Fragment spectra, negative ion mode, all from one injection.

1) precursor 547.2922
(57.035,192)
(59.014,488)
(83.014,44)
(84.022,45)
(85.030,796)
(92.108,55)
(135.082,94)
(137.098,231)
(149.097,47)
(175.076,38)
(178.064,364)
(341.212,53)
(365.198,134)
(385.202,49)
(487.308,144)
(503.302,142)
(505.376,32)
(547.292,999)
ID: Ion formula probably C30H43O9-. Energy setting: 27.5.
Peaks: 57.035: C3H5O- | 59.014: C2H3O2- | 83.014: C4H3O2- | 85.030: C4H5O2- | 135.082: C9H11O- | 137.098: C9H13O- | 149.097: C10H13O- | 175.076: C11H11O2- | 178.064: C10H10O3-• | 341.212: C22H29O3- | 365.198: C20H29O6- | 385.202: C23H29O5- | 503.302: C29H43O7- | 547.292: C30H43O9- precursor
Structure candidates for C30H44O9 [M-H]-, most likely first: Cymarin, COC1CC(OC2CCC3(C=O)C4CCC5(C)C(C6=CC(=O)OC6)CCC5(O)C4CCC3(O)C2)OC(C)C1O, p=13% | none of these, p=87%

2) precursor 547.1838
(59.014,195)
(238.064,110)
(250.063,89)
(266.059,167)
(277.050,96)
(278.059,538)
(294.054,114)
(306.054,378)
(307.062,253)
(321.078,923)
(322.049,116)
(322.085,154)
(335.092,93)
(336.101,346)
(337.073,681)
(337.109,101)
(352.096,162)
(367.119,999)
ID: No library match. Formula: undetermined. By mass alone: 59.014 C2H3O2-. Energy setting: 27.5.

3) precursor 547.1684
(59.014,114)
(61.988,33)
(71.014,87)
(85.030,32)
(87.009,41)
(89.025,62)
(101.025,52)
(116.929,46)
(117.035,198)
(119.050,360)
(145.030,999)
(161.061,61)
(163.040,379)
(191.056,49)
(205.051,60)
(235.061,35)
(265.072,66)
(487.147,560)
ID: [M+CH3COO]- of C21H28O13; a weak lead is O=C(C=Cc1ccc(O)cc1)OCC1OC(O)C(OC2OC(CO)C(O)C(O)C2O)C(O)C1O or something close to it. Energy setting: 27.5.
Peaks: 59.014: C2H3O2- | 71.014: C3H3O2- | 87.009: C3H3O3- | 89.025: C3H5O3- | 101.025: C4H5O3- | 117.035: C8H5O- | 119.050: C8H7O- | 145.030: C9H5O2- | 161.061: C10H9O2- | 163.040: C9H7O3- | 191.056: C7H11O6- | 205.051: C11H9O4- | 265.072: C13H13O6- | 487.147: C21H27O13-
Structure candidates for C21H28O13 [M+CH3COO]-, most likely first: O=C(C=Cc1ccc(O)cc1)OCC1OC(OC2(CO)OC(CO)C(O)C2O)C(O)C(O)C1O, p=6% | O=C(C=Cc1ccc(O)cc1)OCC1OC(O)C(OC2OC(CO)C(O)C(O)C2O)C(O)C1O, p=6% | none of these, p=88%

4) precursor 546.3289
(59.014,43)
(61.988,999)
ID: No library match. Ranked ion formulas (unconfirmed): C27H48NO10- (score 0.49, explains 76%). Energy setting: 27.5.

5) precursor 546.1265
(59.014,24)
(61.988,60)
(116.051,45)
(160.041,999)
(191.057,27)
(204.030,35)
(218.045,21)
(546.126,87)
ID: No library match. Ranked ion formulas (unconfirmed): C25H24NO13- (score 0.36, explains 100%). Energy setting: 27.5.

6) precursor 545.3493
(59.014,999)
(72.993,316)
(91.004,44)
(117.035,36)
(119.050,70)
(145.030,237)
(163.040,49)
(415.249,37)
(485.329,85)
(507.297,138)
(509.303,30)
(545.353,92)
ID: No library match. Formula: undetermined. By mass alone: 72.993 C2HO3-, 59.014 C2H3O2-. Energy setting: 27.5.

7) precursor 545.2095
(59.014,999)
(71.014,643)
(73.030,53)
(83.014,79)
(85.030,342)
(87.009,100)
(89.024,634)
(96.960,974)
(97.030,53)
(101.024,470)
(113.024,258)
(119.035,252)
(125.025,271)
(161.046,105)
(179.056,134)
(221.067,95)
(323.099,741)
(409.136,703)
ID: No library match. Formula: undetermined. By mass alone: 161.046 C6H9O5-, 125.025 C6H5O3-, 119.035 C4H7O4-, 113.024 C5H5O3-, 101.024 C4H5O3-, 97.030 C5H5O2-, 89.024 C3H5O3-, 87.009 C3H3O3-, 85.030 C4H5O2-, 83.014 C4H3O2-, 73.030 C3H5O2-, 71.014 C3H3O2-, 59.014 C2H3O2-. Possible markers: 113.024 (hexuronic acid or hexose fragment), 89.024 (lactate). Energy setting: 27.5.

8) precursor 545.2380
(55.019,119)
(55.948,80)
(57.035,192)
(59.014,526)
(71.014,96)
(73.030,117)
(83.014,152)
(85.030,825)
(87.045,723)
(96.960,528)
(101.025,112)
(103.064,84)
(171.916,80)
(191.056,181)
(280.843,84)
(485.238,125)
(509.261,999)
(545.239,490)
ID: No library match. Formula: undetermined. Mass differences fit HCl to 509.261. By mass alone: 101.025 C4H5O3-, 87.045 C4H7O2-, 85.030 C4H5O2-, 83.014 C4H3O2-, 73.030 C3H5O2-, 71.014 C3H3O2-, 59.014 C2H3O2-, 57.035 C3H5O-, 55.019 C3H3O-. Energy setting: 27.5.

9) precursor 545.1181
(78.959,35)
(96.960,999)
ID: Likely inorganic or metal-containing ion. Energy setting: 27.5.

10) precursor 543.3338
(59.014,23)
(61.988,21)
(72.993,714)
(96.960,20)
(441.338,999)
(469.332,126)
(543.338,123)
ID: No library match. Ranked ion formulas (unconfirmed): C32H47O7- (score 0.34, explains 78%). By mass alone: 72.993 C2HO3-. Energy setting: 27.5.

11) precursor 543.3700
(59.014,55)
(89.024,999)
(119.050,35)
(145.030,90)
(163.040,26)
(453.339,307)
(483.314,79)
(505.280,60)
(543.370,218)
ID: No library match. Formula: undetermined. By mass alone: 89.024 C3H5O3-, 59.014 C2H3O2-. Possible markers: 89.024 (lactate). Energy setting: 27.5.

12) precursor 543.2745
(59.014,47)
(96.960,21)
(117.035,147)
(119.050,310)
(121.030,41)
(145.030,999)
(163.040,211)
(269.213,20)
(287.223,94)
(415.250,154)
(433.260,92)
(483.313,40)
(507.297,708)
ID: C28H44ClO8-; most likely C28H44O8 as [M+Cl]-. No structure assigned. Energy setting: 27.5.
Peaks: 59.014: C2H3O2- | 117.035: C8H5O- | 119.050: C8H7O- | 121.030: C7H5O2- | 145.030: C9H5O2- | 163.040: C9H7O3- | 287.223: C16H31O4- | 415.250: C25H35O5- | 433.260: C25H37O6- | 507.297: C28H43O8-

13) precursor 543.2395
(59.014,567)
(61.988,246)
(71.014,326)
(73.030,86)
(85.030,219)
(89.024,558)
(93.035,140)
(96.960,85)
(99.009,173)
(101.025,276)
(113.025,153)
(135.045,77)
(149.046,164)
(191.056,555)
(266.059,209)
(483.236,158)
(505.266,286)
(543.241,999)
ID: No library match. Ranked ion formulas (unconfirmed): C23H44O10PS- (score 0.60, explains 88%); C25H39N2O9S- (score 0.13, explains 91%). If C23H44O10PS-: main product ions: 483.236 C21H40O10P-, 191.056 C7H11O6-, 149.046 C5H9O5-, 135.045 C8H7O2-, 113.025 C5H5O3-, 101.025 C4H5O3-, 99.009 C4H3O3-, 96.960 HO4S-, 93.035 C6H5O-, 89.024 C3H5O3-, 85.030 C4H5O2-, 73.030 C3H5O2-, 71.014 C3H3O2-, 59.014 C2H3O2-. Energy setting: 27.5.

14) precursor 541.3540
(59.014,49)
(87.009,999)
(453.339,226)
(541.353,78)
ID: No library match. Ranked ion formulas (unconfirmed): C33H49O6- (score 0.59, explains 80%). Top candidate: [M-H]- of C33H50O6. If C33H49O6-: fragment formulas: 453.339 C30H45O3-, 87.009 C3H3O3-, 59.014 C2H3O2-. Energy setting: 27.5.

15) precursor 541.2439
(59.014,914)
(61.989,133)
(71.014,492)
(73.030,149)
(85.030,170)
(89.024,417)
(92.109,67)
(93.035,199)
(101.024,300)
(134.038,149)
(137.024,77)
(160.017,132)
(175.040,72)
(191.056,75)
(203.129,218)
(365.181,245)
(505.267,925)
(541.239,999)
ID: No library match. Formula: undetermined. Mass differences fit HCl to 505.267. By mass alone: 101.024 C4H5O3-, 93.035 C6H5O-, 89.024 C3H5O3-, 85.030 C4H5O2-, 73.030 C3H5O2-, 71.014 C3H3O2-, 59.014 C2H3O2-. Possible markers: 93.035 (phenolate), 89.024 (lactate). Energy setting: 27.5.

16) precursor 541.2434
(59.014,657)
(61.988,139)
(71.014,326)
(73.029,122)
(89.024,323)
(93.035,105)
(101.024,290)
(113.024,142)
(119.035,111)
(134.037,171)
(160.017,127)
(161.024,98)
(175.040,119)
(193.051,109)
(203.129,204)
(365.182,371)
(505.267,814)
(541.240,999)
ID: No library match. Formula: undetermined. Mass differences fit HCl to 505.267. By mass alone: 119.035 C4H7O4-, 113.024 C5H5O3-, 101.024 C4H5O3-, 93.035 C6H5O-, 89.024 C3H5O3-, 73.029 C3H5O2-, 71.014 C3H3O2-, 59.014 C2H3O2-. Possible markers: 113.024 (hexuronic acid or hexose fragment), 89.024 (lactate). Energy setting: 27.5.

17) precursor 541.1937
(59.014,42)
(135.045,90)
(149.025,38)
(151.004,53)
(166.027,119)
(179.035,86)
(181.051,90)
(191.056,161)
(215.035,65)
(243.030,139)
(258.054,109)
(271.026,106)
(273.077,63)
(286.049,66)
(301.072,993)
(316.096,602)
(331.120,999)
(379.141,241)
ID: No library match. Ranked ion formulas (unconfirmed): C25H33O13- (score 0.43, explains 100%). Mass differences fit C6H10O5 to 379.141. Energy setting: 27.5.

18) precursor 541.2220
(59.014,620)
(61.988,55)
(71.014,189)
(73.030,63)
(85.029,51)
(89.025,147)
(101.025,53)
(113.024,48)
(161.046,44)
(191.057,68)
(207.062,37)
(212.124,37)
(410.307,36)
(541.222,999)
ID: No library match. Ranked ion formulas (unconfirmed): C25H37N2O9S- (score 0.44, explains 88%). By mass alone: 161.046 C6H9O5-, 113.024 C5H5O3-, 101.025 C4H5O3-, 89.025 C3H5O3-, 85.029 C4H5O2-, 73.030 C3H5O2-, 71.014 C3H3O2-, 59.014 C2H3O2-. Possible markers: 89.025 (lactate). Energy setting: 27.5.

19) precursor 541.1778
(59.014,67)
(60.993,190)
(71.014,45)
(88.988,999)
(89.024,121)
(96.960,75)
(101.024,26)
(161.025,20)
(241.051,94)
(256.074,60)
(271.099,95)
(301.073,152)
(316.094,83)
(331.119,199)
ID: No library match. Ranked ion formulas (unconfirmed): C24H34N2O8PS- (score 0.24, explains 92%). By mass alone: 89.024 C3H5O3-, 59.014 C2H3O2-. Energy setting: 27.5.

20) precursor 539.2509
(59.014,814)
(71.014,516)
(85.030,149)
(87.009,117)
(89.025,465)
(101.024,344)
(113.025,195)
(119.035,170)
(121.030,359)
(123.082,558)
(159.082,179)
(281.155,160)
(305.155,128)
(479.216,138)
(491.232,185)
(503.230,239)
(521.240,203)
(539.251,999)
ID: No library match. Ranked ion formulas (unconfirmed): C28H35N4O7- (score 0.58, explains 96%). Top candidate: [M-H]- of C28H36N4O7. If C28H35N4O7-: assigned ions: 521.240 C28H33N4O6-, 503.230 C28H31N4O5-, 491.232 C27H31N4O5-, 305.155 C21H21O2-, 281.155 C19H21O2-, 159.082 C11H11O-, 123.082 C8H11O-, 121.030 C7H5O2-, 119.035 C4H7O4-, 113.025 C5H5O3-, 101.024 C4H5O3-, 89.025 C3H5O3-, 87.009 C3H3O3-, 85.030 C4H5O2-, 71.014 C3H3O2-, 59.014 C2H3O2-. Mass differences fit H2O to 521.240, 2 H2O to 503.230. Energy setting: 27.5.

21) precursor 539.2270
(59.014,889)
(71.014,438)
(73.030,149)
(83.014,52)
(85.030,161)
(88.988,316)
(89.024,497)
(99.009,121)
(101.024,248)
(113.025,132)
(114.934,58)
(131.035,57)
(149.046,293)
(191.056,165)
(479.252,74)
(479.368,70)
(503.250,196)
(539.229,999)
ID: Ion formula probably C24H40ClO11-. Energy setting: 27.5.
Peaks: 59.014: C2H3O2- | 71.014: C3H3O2- | 73.030: C3H5O2- | 83.014: C4H3O2- | 85.030: C4H5O2- | 88.988: C2HO4- | 89.024: C3H5O3- | 99.009: C4H3O3- | 101.024: C4H5O3- | 113.025: C5H5O3- | 131.035: C5H7O4- | 149.046: C5H9O5- | 191.056: C7H11O6- | 503.250: C24H39O11- | 539.229: C24H40ClO11- precursor

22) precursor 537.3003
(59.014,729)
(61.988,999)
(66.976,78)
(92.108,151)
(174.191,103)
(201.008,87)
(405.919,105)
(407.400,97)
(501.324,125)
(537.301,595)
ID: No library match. Formula: undetermined. Mass differences fit HCl to 501.324. By mass alone: 59.014 C2H3O2-. Energy setting: 27.5.

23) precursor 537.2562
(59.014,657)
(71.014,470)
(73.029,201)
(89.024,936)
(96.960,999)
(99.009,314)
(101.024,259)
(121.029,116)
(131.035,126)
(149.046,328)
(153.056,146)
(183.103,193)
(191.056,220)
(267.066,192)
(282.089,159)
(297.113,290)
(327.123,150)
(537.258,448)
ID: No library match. Formula: undetermined. By mass alone: 153.056 C8H9O3-, 149.046 C5H9O5-, 101.024 C4H5O3-, 99.009 C4H3O3-, 89.024 C3H5O3-, 73.029 C3H5O2-, 71.014 C3H3O2-, 59.014 C2H3O2-. Possible markers: 89.024 (lactate). Energy setting: 27.5.

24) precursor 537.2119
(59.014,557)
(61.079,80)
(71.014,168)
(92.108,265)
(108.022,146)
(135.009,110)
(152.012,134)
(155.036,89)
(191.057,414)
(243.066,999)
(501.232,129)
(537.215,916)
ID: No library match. Ranked ion formulas (unconfirmed): C30H33O9- (score 0.84, explains 73%). Top candidate: [M-H]- of C30H34O9. If C30H33O9-: peaks explained: 243.066 C14H11O4-, 191.057 C7H11O6-, 71.014 C3H3O2-, 59.014 C2H3O2-. Energy setting: 27.5.

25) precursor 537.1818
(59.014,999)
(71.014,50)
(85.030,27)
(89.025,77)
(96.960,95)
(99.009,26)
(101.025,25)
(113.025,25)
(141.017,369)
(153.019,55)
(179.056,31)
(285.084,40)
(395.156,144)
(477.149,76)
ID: Ion formula probably C22H33O15-. Energy setting: 27.5.
Peaks: 59.014: C2H3O2- | 71.014: C3H3O2- | 89.025: C3H5O3- | 153.019: C7H5O4- | 395.156: C16H27O11-

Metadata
Organism listed for the study: Crataegus pinnatifida
Instrument: Q Exactive
Study: Reference metabolome of Crataegus pinnatifida, several tissues, redundant spectra removed
